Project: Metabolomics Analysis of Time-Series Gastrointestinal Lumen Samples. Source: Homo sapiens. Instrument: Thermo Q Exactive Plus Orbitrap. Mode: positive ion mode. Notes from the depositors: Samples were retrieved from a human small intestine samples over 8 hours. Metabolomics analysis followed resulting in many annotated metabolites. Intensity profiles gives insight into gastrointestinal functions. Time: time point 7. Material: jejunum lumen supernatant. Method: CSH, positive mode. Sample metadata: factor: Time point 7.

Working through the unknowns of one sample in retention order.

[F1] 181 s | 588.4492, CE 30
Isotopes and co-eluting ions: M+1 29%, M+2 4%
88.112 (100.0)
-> Ranked ion formulas (unconfirmed): C32H62NO8+ (70% of fragment height). Fragments with one fitting formula: 88.112 C5H14N+.

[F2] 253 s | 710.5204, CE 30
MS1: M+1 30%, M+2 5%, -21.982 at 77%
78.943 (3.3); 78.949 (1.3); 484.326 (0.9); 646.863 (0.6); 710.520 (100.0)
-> Composition C38H73NNaO9+; not identified further. Another ion of the same compound would help confirm this.

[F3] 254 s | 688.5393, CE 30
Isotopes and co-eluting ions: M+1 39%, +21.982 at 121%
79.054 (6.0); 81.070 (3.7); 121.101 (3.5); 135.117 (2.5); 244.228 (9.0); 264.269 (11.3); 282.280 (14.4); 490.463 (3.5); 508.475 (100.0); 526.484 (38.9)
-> Tentatively the lipid HexCer 32:1;O3 (C38H73NO9, [M+H]+).
Peak assignments: 526.484: C32H64NO4+; 508.475: C32H62NO3+; 282.280: C18H36NO+; 264.269: C18H34N+; 244.228: C14H30NO2+; 79.054: C6H7+

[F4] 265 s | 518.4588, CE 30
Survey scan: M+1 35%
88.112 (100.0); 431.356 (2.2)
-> Ranked ion formulas (unconfirmed): C33H60NO3+ (55% of fragment height). Top candidate: [M+H]+ of C33H59NO3. Fragments with one fitting formula: 88.112 C5H14N+.

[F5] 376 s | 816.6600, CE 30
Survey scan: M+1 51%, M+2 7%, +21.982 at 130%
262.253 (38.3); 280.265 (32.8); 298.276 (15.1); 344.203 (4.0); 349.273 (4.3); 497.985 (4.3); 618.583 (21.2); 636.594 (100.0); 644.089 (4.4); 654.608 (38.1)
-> Tentatively the lipid HexCer 40:1;O4 (C46H89NO10, [M+H]+).
Peak assignments: 636.594: C40H78NO4+; 618.583: C40H76NO3+; 298.276: C18H36NO2+; 280.265: C18H34NO+; 262.253: C18H32N+

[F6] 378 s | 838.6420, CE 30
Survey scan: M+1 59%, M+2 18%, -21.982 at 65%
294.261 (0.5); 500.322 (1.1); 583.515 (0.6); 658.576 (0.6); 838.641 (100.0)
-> Tentatively the lipid HexCer 40:1;O4 (C46H89NO10, [M+Na]+). Another ion of the same compound would help confirm this.
Peak assignments: 838.641: C46H89NNaO10+ (precursor); 658.576: C40H77NNaO4+; 500.322: C24H47NNaO8+

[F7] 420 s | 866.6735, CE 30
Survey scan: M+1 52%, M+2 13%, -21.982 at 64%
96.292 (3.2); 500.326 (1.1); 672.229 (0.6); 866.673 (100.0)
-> Composition C48H93NNaO10+; not identified further. Another ion of the same compound would help confirm this.

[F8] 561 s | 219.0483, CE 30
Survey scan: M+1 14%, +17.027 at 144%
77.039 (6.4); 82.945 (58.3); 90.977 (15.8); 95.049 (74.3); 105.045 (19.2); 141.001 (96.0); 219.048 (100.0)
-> [M+H]+ of C12H10O2S, probably Diphenylsulfone, O=S(=O)(c1ccccc1)c1ccccc1. Class: Benzene and substituted derivatives. A better scan would help confirm this.
Ranked candidates for C12H10O2S [M+H]+: 0.85 Diphenylsulfone, O=S(=O)(c1ccccc1)c1ccccc1; 0.15 other
Peak assignments: 219.048: C12H11O2S+ (precursor); 141.001: C6H5O2S+; 95.049: C6H7O+; 77.039: C6H5+ phenyl

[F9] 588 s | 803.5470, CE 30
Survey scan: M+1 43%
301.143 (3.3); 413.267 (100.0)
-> Ion formula probably C48H76NaO8+.
Peak assignments: 413.267: C24H38NaO4+
